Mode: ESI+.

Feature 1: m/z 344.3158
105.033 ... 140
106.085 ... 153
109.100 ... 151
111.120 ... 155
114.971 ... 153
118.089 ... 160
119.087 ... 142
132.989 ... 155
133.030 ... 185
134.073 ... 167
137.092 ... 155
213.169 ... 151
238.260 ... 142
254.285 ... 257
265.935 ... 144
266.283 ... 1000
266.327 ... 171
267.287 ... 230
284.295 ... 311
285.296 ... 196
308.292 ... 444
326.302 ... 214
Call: Tentatively the lipid Cer 20:0;O2 (C20H41NO3, [M+H]+). Much of the strong signal is not assigned to this ion. RT 7.6 min.

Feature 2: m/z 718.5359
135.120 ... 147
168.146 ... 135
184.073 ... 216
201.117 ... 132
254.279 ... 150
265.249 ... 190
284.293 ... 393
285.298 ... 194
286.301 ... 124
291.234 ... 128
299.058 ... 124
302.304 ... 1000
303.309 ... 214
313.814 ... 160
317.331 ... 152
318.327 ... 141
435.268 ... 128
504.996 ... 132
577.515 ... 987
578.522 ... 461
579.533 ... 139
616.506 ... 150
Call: Best ion formula, uncertain: C39H77NO8P+. RT 6.7 min.

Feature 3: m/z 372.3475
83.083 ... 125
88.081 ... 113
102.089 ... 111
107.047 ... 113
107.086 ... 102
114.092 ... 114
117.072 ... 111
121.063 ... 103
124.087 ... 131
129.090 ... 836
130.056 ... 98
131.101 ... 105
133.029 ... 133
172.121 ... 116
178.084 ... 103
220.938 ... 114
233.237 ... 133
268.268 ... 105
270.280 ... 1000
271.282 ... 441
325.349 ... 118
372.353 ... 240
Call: Composition C22H46NO3+; not identified further. RT 7.0 min.

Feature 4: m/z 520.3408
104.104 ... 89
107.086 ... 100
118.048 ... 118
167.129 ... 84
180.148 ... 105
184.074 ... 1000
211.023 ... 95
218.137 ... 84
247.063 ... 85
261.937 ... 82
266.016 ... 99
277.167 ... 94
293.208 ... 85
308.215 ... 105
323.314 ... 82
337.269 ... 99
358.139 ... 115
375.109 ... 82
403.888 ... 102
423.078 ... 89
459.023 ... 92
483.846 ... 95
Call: Ion C26H51NO7P+, likely [M+H]+ of C26H50NO7P; structure open. Likely class: Glycerophospholipids. RT 6.4 min.
Fragment ions: 107.086 C8H11+

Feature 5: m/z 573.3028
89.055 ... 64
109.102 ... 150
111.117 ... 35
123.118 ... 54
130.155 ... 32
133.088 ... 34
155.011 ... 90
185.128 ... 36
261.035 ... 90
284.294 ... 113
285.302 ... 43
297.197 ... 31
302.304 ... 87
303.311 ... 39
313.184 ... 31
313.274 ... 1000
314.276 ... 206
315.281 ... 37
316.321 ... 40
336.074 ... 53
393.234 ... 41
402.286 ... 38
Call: Tentatively the lipid LPI 16:0 (C25H49O12P, [M+H]+). A better scan would help confirm this. RT 6.7 min.
Fragment ions: 109.102 C8H13+; 123.118 C9H15+; 155.011 C3H8O5P+; 313.274 C19H37O3+

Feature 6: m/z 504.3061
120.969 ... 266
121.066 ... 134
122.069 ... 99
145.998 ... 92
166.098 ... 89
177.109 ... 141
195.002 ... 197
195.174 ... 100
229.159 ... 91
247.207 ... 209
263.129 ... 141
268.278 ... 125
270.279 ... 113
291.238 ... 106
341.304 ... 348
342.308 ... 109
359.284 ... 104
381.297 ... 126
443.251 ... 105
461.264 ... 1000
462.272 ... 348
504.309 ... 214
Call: Likely the lipid LPE 18:0 (C23H48NO7P, [M+Na]+). RT 7.4 min.
Fragment ions: 120.969 C2H2O4P+; 121.066 C8H9O+; 145.998 C2H6NNaO3P+; 195.174 C13H23O+; 229.159 C16H21O+; 247.207 C17H27O+; 263.129 C15H19O4+; 270.279 C17H36NO+; 341.304 C21H41O3+; 381.297 C21H42NaO4+; 461.264 C21H43NaO7P+ loss of C2H5N; 504.309 precursor

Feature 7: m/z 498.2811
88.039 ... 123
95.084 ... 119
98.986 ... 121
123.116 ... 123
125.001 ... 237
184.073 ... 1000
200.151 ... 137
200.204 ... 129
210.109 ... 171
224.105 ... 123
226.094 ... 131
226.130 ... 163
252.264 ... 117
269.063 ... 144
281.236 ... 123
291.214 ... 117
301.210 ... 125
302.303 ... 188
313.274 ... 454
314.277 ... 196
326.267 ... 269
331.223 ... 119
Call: Best ion formula, uncertain: C22H45NO9P+. A better scan would help confirm this. RT 6.7 min.
Fragment ions: 88.039 C3H6NO2+; 123.116 C9H15+; 224.105 C8H19NO4P+; 226.130 C8H20NO6+; 313.274 C19H37O3+

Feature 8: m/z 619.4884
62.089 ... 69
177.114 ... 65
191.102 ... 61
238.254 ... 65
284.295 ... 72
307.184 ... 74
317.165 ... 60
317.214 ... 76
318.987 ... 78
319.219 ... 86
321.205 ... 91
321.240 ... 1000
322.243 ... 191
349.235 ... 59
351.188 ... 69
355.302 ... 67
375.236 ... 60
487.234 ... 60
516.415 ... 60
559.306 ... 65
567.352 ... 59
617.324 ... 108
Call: Best ion formula, uncertain: C36H68NaO6+. A better scan would help confirm this. RT 7.2 min.
Fragment ions: 321.240 C18H34NaO3+; 349.235 C19H34NaO4+

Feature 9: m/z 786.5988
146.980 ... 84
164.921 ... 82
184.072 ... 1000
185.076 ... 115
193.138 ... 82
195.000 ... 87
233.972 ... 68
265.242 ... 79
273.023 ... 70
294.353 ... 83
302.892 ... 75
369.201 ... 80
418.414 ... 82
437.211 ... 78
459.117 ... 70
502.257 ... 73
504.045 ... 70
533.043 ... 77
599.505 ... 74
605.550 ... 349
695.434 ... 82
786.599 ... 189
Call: Best ion formula, uncertain: C44H85NO8P+. RT 6.7 min.

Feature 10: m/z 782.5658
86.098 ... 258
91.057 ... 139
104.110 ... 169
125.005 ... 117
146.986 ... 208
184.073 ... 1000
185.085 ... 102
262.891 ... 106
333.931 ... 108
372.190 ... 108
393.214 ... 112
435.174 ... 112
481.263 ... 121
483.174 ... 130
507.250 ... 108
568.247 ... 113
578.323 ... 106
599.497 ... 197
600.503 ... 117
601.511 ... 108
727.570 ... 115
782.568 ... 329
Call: Best ion formula, uncertain: C42H82NNaO8P+. RT 7.0 min.

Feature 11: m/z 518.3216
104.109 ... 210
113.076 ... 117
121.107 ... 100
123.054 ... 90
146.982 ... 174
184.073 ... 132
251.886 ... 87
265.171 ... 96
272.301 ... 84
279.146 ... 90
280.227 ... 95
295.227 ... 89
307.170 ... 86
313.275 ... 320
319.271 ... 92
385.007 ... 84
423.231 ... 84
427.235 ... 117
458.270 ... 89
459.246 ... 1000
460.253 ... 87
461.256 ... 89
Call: Best ion formula, uncertain: C24H50NNaO7P+. RT 6.8 min.

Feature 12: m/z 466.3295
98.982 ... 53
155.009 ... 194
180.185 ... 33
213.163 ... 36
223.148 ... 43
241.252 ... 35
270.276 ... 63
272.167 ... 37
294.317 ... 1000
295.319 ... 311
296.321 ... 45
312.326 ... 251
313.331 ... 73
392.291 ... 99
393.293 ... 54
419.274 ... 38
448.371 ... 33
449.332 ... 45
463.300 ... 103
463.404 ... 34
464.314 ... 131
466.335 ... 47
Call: Likely the lipid LPE O-18:1 (C23H48NO6P, [M+H]+). A better scan would help confirm this. RT 7.7 min.
Fragment ions: 223.148 C17H19+; 294.317 C20H40N+; 312.326 C20H42NO+; 392.291 C20H43NO4P+ loss of C3H6O2; 466.335 precursor

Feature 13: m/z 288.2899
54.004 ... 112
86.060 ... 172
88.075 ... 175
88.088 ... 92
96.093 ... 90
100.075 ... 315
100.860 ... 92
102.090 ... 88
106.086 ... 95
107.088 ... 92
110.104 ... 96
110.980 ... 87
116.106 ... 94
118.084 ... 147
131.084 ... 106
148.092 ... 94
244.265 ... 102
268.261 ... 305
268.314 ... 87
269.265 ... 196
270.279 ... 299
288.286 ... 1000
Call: Precursor loses H2O to 270.279. By mass alone: 106.086 C4H12NO2+, 88.075 C4H10NO+, 86.060 C4H8NO+. RT 6.1 min.

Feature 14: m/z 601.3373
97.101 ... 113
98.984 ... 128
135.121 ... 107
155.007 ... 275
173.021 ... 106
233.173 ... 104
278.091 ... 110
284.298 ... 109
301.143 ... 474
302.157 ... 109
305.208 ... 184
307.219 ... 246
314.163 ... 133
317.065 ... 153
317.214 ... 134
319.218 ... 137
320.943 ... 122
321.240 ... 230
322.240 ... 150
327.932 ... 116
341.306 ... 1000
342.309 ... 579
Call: Tentatively the lipid LPI 18:0 (C27H53O12P, [M+H]+). A better scan would help confirm this. RT 7.3 min.
Fragment ions: 97.101 C7H13+; 98.984 H4O4P+; 173.021 C3H10O6P+; 341.306 C21H41O3+

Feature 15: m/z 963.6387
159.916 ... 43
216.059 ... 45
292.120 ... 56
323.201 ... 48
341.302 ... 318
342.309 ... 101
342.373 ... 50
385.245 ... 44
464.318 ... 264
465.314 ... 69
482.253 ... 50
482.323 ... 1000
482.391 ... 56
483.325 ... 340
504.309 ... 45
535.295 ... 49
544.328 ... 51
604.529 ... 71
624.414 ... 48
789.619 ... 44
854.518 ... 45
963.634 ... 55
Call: Composition C46H97N2O14P2+; not identified further. A better scan would help confirm this. RT 7.4 min.
Fragment ions: 342.373 C22H48NO+; 464.318 C30H42NO3+; 504.309 C25H47NO7P+; 624.414 C31H64NO7P2+; 963.634 precursor

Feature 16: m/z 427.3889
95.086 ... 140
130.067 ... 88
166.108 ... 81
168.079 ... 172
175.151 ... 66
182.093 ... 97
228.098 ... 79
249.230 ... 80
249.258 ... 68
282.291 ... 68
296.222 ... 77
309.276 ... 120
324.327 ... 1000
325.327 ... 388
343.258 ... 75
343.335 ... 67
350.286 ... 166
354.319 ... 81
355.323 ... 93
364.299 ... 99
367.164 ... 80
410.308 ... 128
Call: Ion C25H51N2O3+, likely [M+H]+ of C25H50N2O3; structure open. A better scan would help confirm this. RT 7.4 min.
Possible structures for C25H50N2O3 [M+H]+ (probability): carboxymethyl-dimethyl-[3-(octadecanoylamino)propyl]azanium, CCCCCCCCCCCCCCCCCC(=O)NCCC[N+](C)(C)CC(=O)[O-], p=0.31; CC(C)CCCCCCCCCCCCCCC(=O)NCCC[N+](C)(C)CC(=O)[O-], p=0.04; not listed, p=0.65
Fragment ions: 95.086 C7H11+; 168.079 C9H12O3+•; 249.258 C18H33+; 324.327 C21H42NO+

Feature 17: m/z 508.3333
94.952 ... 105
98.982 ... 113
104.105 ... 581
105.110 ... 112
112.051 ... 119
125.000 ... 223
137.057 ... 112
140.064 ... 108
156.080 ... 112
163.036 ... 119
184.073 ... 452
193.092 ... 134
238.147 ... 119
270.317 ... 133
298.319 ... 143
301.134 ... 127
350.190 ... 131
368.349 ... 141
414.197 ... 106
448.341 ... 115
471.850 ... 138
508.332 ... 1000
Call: By mass alone: 156.080 C11H10N+, 112.051 C4H6N3O+. RT 7.6 min.

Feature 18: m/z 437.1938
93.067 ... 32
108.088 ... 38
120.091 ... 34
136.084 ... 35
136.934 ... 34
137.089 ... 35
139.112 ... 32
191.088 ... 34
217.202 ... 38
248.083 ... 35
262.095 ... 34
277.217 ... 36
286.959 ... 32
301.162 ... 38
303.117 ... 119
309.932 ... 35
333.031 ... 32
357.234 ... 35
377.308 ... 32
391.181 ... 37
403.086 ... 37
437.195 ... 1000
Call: Best ion formula, uncertain: C24H30NaO6+. A better scan would help confirm this. RT 6.1 min.

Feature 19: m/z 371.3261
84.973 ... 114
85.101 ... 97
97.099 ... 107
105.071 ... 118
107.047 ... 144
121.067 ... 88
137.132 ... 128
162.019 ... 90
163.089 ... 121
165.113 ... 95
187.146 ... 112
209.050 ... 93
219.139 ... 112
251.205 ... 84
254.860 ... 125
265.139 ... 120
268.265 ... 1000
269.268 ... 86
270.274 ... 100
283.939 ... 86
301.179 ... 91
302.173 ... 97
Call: Best ion formula, uncertain: C21H43N2O3+. RT 6.1 min.
Fragment ions: 85.101 C6H13+; 105.071 C8H9+; 137.132 C10H17+; 268.265 C17H34NO+

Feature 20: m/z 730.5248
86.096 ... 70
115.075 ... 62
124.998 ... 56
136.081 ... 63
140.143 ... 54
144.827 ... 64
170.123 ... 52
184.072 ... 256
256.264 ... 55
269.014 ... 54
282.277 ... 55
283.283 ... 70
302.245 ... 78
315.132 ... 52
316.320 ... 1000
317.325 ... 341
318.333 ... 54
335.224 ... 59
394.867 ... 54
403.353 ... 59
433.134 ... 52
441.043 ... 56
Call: By mass alone: 140.143 C9H18N+, 86.096 C5H12N+. RT 6.4 min.

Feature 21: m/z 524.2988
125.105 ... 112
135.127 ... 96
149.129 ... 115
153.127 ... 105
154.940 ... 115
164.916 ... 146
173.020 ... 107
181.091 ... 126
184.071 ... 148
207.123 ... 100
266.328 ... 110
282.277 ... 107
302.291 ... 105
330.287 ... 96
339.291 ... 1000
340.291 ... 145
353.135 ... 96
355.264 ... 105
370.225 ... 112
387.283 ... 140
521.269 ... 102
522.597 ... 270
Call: Tentatively the lipid LPS 18:1 (C24H46NO9P, [M+H]+). RT 6.7 min.

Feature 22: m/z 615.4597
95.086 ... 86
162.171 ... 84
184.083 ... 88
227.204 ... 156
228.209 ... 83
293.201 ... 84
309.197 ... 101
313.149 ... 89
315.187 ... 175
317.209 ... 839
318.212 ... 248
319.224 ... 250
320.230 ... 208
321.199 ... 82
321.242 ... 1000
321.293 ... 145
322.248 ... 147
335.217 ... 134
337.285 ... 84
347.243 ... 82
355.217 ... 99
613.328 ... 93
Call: Best ion formula, uncertain: C36H64NaO6+. RT 7.2 min.
Fragment ions: 95.086 C7H11+; 317.209 C18H30NaO3+; 319.224 C18H32NaO3+; 347.243 C18H35O6+

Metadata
Study organism: Homo sapiens
MS platform: maXis
Food sample: FF6
Material: fermented food
Dataset: CF Sputum vs. Food
Repository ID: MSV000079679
